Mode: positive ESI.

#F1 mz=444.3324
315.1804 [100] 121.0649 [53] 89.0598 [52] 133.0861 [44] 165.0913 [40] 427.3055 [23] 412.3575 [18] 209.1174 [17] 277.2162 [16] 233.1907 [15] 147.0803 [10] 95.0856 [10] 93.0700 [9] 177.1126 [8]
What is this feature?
Tentatively CC(C)(C)CC(C)(C)c1ccc(OCCOCCOCCOCCOCCO)cc1 or a related isomer (C24H42O6, [M+NH4]+). Estimated probability 0.52. Eluted at 10.4 min.
Possible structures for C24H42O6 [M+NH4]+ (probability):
CC(C)(C)CC(C)(C)c1ccc(OCCOCCOCCOCCOCCO)cc1, p=0.35
none of these, p=0.65
Peaks:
93.0700 C7H9+
95.0856 C7H11+
121.0649 C8H9O+
147.0803 C10H11O+
165.0913 C10H13O2+
209.1174 C12H17O3+
233.1907 C16H25O+
315.1804 C16H27O6+
427.3055 C24H43O6+

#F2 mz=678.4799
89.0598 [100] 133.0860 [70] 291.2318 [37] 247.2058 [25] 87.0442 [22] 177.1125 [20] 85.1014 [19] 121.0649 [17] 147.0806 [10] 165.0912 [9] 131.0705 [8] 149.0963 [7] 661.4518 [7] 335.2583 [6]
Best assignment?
Tentatively CCCCCCCCCc1ccc(OCCOCCOCCOCCOCCOCCOCCOCCOCCOCCO)cc1 or a related isomer (C35H64O11, [M+NH4]+). Estimated probability 0.52. Eluted at 10.6 min.
Possible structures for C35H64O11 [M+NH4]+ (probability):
CCCCCCCCCc1ccc(OCCOCCOCCOCCOCCOCCOCCOCCOCCOCCO)cc1, p=0.18
CCCCCCC(C)(C)c1ccc(OCCOCCOCCOCCOCCOCCOCCOCCOCCOCCO)cc1, p=0.14
CC(C)CC(C)CC(C)c1ccc(OCCOCCOCCOCCOCCOCCOCCOCCOCCOCCO)cc1, p=0.06
none of these, p=0.62
Peaks:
85.1014 C6H13+
87.0442 C4H7O2+
89.0598 C4H9O2+
121.0649 C8H9O+
131.0705 C6H11O3+
133.0860 C6H13O3+
147.0806 C10H11O+
149.0963 C10H13O+
165.0912 C10H13O2+
177.1125 C8H17O4+
247.2058 C17H27O+
291.2318 C19H31O2+
335.2583 C21H35O3+
661.4518 C35H65O11+

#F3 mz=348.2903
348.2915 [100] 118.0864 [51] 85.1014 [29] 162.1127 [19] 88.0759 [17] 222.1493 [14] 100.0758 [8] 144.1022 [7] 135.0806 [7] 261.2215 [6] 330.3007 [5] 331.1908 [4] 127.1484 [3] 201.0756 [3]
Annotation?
Ion formula C22H38NO2+; adduct and structure open. A better scan would help confirm this. Estimated probability 0.97. Eluted at 9.4 min.
Peaks:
85.1014 C6H13+
88.0759 C4H10NO+
100.0758 C5H10NO+
118.0864 C5H12NO2+
127.1484 C9H19+
135.0806 C9H11O+
144.1022 C7H14NO2+
222.1493 C13H20NO2+
261.2215 C18H29O+
348.2915 C22H38NO2+ precursor

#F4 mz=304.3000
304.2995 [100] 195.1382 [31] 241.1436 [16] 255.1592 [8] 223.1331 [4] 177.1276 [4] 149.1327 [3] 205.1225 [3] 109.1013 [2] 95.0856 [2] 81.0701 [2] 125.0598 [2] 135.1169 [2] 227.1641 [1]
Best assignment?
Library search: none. No confident formula. Small ions: 149.1327 C11H17+, 135.1169 C10H15+, 109.1013 C8H13+, 95.0856 C7H11+, 81.0701 C6H9+. Eluted at 9.6 min.

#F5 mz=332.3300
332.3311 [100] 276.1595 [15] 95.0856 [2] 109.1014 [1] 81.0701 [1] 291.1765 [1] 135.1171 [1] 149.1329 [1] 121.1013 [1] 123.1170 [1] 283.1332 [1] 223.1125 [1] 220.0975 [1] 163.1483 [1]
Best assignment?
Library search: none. No confident formula. Small ions: 149.1329 C11H17+, 135.1171 C10H15+, 123.1170 C9H15+, 121.1013 C9H13+, 109.1014 C8H13+, 95.0856 C7H11+, 81.0701 C6H9+. Eluted at 10.1 min.

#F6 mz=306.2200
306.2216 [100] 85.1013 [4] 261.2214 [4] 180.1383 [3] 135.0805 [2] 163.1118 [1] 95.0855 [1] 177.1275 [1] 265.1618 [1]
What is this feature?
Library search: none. No confident formula. Small ions: 95.0855 C7H11+, 85.1013 C6H13+. Eluted at 9.5 min.

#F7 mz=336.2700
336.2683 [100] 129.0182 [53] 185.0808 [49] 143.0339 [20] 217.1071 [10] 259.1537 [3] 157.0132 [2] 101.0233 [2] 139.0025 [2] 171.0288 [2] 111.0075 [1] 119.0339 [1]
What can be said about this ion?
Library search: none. No confident formula. Small ions: 129.0182 C5H5O4+. Eluted at 9.8 min.

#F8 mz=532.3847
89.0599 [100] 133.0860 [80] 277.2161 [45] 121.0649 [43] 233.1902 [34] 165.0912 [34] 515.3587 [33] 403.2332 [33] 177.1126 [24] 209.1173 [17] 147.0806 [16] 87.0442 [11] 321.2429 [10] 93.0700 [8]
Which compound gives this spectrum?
[M+NH4]+ of C28H50O8, probably CC(C)(C)CC(C)(C)c1ccc(OCCOCCOCCOCCOCCOCCOCCO)cc1. Estimated probability 0.74. Eluted at 10.4 min.
Possible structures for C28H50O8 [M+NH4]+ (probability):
CC(C)(C)CC(C)(C)c1ccc(OCCOCCOCCOCCOCCOCCOCCO)cc1, p=0.74
none of these, p=0.26
Peaks:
87.0442 C4H7O2+
93.0700 C7H9+
121.0649 C8H9O+
147.0806 C10H11O+
165.0912 C10H13O2+
209.1173 C12H17O3+
233.1902 C16H25O+ (*CCOc1ccc(C(C)(C)CC(C)(C)C)cc1)
277.2161 C18H29O2+ (*CCOCCOc1ccc(C(C)(C)CC(C)(C)C)cc1)
403.2332 C20H35O8+ (*c1ccc(OCCOCCOCCOCCOCCOCCOCCO)cc1)
515.3587 C28H51O8+

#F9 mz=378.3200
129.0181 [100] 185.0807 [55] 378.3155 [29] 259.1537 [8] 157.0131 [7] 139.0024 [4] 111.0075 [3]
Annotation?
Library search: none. No confident formula. Small ions: 157.0131 C6H5O5+, 129.0181 C5H5O4+. Eluted at 10.5 min.

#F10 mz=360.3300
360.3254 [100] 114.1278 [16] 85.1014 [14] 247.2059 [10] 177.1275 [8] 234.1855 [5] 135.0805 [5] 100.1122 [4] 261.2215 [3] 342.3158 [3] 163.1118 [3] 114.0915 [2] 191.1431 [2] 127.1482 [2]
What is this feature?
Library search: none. No confident formula. Small ions: 135.0805 C9H11O+, 127.1482 C9H19+, 114.1278 C7H16N+, 114.0915 C6H12NO+, 100.1122 C6H14N+, 85.1014 C6H13+. Eluted at 9.9 min.

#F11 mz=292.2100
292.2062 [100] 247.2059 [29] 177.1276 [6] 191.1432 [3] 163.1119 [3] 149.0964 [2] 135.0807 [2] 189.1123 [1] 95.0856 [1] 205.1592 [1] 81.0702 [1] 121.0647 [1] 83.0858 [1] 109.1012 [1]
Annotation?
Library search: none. No confident formula. Eluted at 9.2 min.

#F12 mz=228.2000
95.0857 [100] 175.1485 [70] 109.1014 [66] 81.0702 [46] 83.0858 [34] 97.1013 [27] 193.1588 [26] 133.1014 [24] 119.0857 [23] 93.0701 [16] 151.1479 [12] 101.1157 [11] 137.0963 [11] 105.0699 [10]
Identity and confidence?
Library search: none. No confident formula. Eluted at 9.4 min.

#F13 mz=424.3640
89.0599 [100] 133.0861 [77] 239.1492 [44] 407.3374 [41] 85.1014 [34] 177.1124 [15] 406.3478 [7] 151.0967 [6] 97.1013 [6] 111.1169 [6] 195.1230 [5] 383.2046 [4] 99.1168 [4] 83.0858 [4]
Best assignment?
[M+NH4]+ of C22H46O6; probably Laureth-5, CCCCCCCCCCCCOCCOCCOCCOCCOCCO or a near isomer. Likely class: Organooxygen compounds. Estimated probability 0.82. Eluted at 10.6 min.
Possible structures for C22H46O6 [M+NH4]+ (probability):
Laureth-5, CCCCCCCCCCCCOCCOCCOCCOCCOCCO, p=0.82
none of these, p=0.18
Peaks:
83.0858 C6H11+
85.1014 C6H13+
97.1013 C7H13+
99.1168 C7H15+
111.1169 C8H15+
151.0967 C6H15O4+
195.1230 C8H19O5+
239.1492 C10H23O6+
407.3374 C22H47O6+

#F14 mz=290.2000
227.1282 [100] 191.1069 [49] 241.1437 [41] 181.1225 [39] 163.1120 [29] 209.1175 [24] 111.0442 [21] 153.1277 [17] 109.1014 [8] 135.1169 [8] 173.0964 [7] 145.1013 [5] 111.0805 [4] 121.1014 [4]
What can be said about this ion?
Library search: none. No confident formula. Small ions: 153.1277 C10H17O+, 109.1014 C8H13+. Eluted at 9.1 min.

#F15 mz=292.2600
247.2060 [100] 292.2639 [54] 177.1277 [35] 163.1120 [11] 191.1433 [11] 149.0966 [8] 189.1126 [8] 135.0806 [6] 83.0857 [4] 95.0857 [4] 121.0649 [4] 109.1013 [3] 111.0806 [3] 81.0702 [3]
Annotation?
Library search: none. No confident formula. Eluted at 9.2 min.

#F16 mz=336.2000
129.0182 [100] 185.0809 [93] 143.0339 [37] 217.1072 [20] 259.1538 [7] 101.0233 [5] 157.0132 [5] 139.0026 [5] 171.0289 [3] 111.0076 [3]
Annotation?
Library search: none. No confident formula. Small ions: 129.0182 C5H5O4+, 101.0233 C4H5O3+. Eluted at 9.8 min.

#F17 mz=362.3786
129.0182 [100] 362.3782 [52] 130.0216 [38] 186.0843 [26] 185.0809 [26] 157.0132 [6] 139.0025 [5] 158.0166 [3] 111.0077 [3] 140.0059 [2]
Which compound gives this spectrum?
Ion formula probably C25H48N+. A better scan would help confirm this. Some main peaks are unassigned, so the spectrum may be mixed. Eluted at 10.5 min.

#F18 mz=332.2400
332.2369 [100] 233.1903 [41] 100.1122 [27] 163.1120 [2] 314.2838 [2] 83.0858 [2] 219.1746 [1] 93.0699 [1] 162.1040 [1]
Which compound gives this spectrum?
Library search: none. No confident formula. Small ions: 100.1122 C6H14N+. Eluted at 9.5 min.

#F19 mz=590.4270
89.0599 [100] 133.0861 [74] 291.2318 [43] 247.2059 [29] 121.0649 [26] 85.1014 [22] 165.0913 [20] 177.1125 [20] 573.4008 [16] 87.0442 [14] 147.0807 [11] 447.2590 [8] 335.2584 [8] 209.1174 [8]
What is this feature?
Tentatively CCCCCCCCCc1ccc(OCCOCCOCCOCCOCCOCCOCCOCCO)cc1 or a related isomer (C31H56O9, [M+NH4]+). Estimated probability 0.52. Eluted at 10.7 min.
Possible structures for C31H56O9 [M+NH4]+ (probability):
CCCCCCCCCc1ccc(OCCOCCOCCOCCOCCOCCOCCOCCO)cc1, p=0.30
CCCCCCC(C)(C)c1ccc(OCCOCCOCCOCCOCCOCCOCCOCCO)cc1, p=0.20
none of these, p=0.50
Peaks:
85.1014 C6H13+
87.0442 C4H7O2+
121.0649 C8H9O+
147.0807 C10H11O+
165.0913 C10H13O2+
209.1174 C12H17O3+
247.2059 C17H27O+
291.2318 C19H31O2+
447.2590 C22H39O9+
573.4008 C31H57O9+

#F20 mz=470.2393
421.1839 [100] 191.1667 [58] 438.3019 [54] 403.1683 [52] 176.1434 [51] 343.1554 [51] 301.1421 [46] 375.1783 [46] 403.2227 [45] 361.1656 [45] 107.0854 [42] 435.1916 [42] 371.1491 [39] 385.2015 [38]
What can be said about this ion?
Ion formula C23H36NO9+; adduct and structure open. Estimated probability 1.00. Eluted at 8.9 min.
Peaks:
107.0854 C8H11+
176.1434 C12H18N+
191.1667 C13H21N+•
343.1554 C20H23O5+
361.1656 C20H25O6+
371.1491 C21H23O6+

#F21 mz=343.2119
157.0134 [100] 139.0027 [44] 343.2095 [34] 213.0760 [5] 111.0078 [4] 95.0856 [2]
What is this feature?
Tentatively tributyl (Z)-prop-1-ene-1,2,3-tricarboxylate, CCCCOC(=O)C=C(CC(=O)OCCCC)C(=O)OCCCC or a related isomer (C18H30O6, [M+H]+). Estimated probability 0.52. Eluted at 10.7 min.
Peaks:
111.0078 C5H3O3+
157.0134 C6H5O5+
213.0760 C10H13O5+
343.2095 C18H31O6+ precursor

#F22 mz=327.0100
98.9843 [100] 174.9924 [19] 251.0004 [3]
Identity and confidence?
Ion formula probably C9H19Cl3O4P+. Estimated probability 0.80. Eluted at 9.3 min.
Possible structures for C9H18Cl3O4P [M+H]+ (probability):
Tris(2-chloropropyl) phosphate, CC(Cl)COP(=O)(OCC(C)Cl)OCC(C)Cl, p=0.39
Tris(1-chloro-2-propyl)phosphate, CC(CCl)OP(=O)(OC(C)CCl)OC(C)CCl, p=0.17
bis(1-chloropropan-2-yl) 2-chloropropyl phosphate, CC(Cl)COP(=O)(OC(C)CCl)OC(C)CCl, p=0.06
1-chloropropan-2-yl bis(2-chloropropyl) phosphate, CC(Cl)COP(=O)(OCC(C)Cl)OC(C)CCl, p=0.04
Tris(3-chloropropyl) phosphate, O=P(OCCCCl)(OCCCCl)OCCCCl, p=0.04
none of these, p=0.30

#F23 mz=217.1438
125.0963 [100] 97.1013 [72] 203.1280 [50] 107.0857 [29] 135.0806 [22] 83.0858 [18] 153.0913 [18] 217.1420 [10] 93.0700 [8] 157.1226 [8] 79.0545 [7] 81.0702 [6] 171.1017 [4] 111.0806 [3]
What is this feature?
[M+H]+ of C11H20O4, probably Dimethyl azelate, COC(=O)CCCCCCCC(=O)OC. Estimated probability 0.71. Eluted at 9.3 min.
Possible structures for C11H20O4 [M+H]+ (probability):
Dimethyl azelate, COC(=O)CCCCCCCC(=O)OC, p=0.71
10-Methoxy-10-oxodecanoic acid, COC(=O)CCCCCCCCC(=O)O, p=0.04
none of these, p=0.25
Peaks:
79.0545 C6H7+
81.0702 C6H9+
83.0858 C6H11+
93.0700 C7H9+
97.1013 C7H13+
107.0857 C8H11+
125.0963 C8H13O+
135.0806 C9H11O+
153.0913 C9H13O2+
157.1226 C9H17O2+ (*CCCCCCCC(=O)OC)
203.1280 C10H19O4+
217.1420 C11H21O4+ precursor

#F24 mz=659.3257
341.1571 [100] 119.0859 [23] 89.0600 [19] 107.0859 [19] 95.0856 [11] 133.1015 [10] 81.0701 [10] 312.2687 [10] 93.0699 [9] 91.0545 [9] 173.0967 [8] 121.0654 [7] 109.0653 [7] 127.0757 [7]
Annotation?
Likely formula C15H26O7 ([2M+Na]+, ion C30H52NaO14+). Likely class: Carboxylic acids and derivatives. This ion alone may not settle the call. Estimated probability 0.87. Eluted at 9.8 min.
Peaks:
81.0701 C6H9+
89.0600 C4H9O2+
91.0545 C7H7+
93.0699 C7H9+
95.0856 C7H11+
107.0859 C8H11+
109.0653 C7H9O+
119.0859 C9H11+
121.0654 C8H9O+
127.0757 C7H11O2+
133.1015 C10H13+
173.0967 C12H13O+
341.1571 C15H26NaO7+

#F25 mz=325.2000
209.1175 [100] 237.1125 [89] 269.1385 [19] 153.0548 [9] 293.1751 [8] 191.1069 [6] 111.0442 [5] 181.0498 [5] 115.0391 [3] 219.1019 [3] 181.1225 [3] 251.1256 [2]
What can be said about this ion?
Likely formula C18H28O5 ([M+H]+, ion C18H29O5+). Estimated probability 0.84. Eluted at 10.1 min.
Peaks:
111.0442 C6H7O2+
153.0548 C8H9O3+
181.0498 C9H9O4+
191.1069 C12H15O2+
209.1175 C12H17O3+
237.1125 C13H17O4+
269.1385 C14H21O5+
293.1751 C17H25O4+

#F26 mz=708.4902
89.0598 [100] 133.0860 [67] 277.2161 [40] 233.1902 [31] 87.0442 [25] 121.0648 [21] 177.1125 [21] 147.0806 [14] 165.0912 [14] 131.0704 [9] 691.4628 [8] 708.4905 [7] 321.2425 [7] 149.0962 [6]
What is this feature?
Tentatively Octoxynol-11, CC(C)(C)CC(C)(C)c1ccc(OCCOCCOCCOCCOCCOCCOCCOCCOCCOCCOCCO)cc1 (C36H66O12, [M+NH4]+). Estimated probability 0.58. Eluted at 10.3 min.
Possible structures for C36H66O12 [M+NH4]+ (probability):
Octoxynol-11, CC(C)(C)CC(C)(C)c1ccc(OCCOCCOCCOCCOCCOCCOCCOCCOCCOCCOCCO)cc1, p=0.58
CCCCCCCCc1ccc(OCCOCCOCCOCCOCCOCCOCCOCCOCCOCCOCCO)cc1, p=0.08
none of these, p=0.34
Peaks:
87.0442 C4H7O2+
89.0598 C4H9O2+
121.0648 C8H9O+
131.0704 C6H11O3+
133.0860 C6H13O3+
147.0806 C10H11O+
149.0962 C10H13O+
165.0912 C10H13O2+
177.1125 C8H17O4+
233.1902 C16H25O+
277.2161 C18H29O2+
321.2425 C20H33O3+
691.4628 C36H67O12+
708.4905 C36H70NO12+ precursor

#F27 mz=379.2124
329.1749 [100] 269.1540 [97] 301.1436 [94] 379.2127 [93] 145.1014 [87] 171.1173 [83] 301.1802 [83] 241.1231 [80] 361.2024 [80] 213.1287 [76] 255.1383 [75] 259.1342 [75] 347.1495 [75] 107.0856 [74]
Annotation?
Likely formula C21H30O6 ([M+H]+, ion C21H31O6+). Estimated probability 0.85. Eluted at 8.8 min.
Peaks:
107.0856 C8H11+
145.1014 C11H13+
171.1173 C13H15+
213.1287 C15H17O+
259.1342 C16H19O3+
269.1540 C18H21O2+
301.1436 C18H21O4+
301.1802 C19H25O3+
329.1749 C20H25O4+
361.2024 C21H29O5+
379.2127 C21H31O6+ precursor

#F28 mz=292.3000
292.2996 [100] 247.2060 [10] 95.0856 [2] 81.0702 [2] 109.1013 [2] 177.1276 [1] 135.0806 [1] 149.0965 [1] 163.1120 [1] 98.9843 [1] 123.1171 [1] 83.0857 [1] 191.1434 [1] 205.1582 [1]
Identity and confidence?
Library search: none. No confident formula. Small ions: 123.1171 C9H15+, 109.1013 C8H13+, 95.0856 C7H11+, 83.0857 C6H11+, 81.0702 C6H9+. Eluted at 9.3 min.

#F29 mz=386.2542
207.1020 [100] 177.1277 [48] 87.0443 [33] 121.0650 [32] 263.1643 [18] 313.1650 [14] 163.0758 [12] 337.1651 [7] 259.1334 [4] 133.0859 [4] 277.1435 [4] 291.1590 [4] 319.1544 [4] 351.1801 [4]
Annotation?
[M+NH4]+ of C20H32O6, probably Cc1cc(CCC(=O)OCCOCCOCCO)cc(C(C)(C)C)c1O. Estimated probability 0.78. Eluted at 8.8 min.
Possible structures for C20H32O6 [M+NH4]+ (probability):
Cc1cc(CCC(=O)OCCOCCOCCO)cc(C(C)(C)C)c1O, p=0.78
none of these, p=0.22
Peaks:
87.0443 C4H7O2+
121.0650 C8H9O+
133.0859 C6H13O3+ (*CCOCCOCCO)
163.0758 C10H11O2+
177.1277 C12H17O+ (*Cc1cc(C)c(O)c(C(C)(C)C)c1)
207.1020 C12H15O3+
291.1590 C17H23O4+
313.1650 C16H25O6+ (*c1cc(CCC(=O)OCCOCCOCCO)cc(C)c1O)

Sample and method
Source given for the study: environmental samples
Acquired on: Q Exactive
Extract: solid-phase extraction (PPL)
Material: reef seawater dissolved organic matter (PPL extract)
Setting: coral reef, Moorea
Dataset: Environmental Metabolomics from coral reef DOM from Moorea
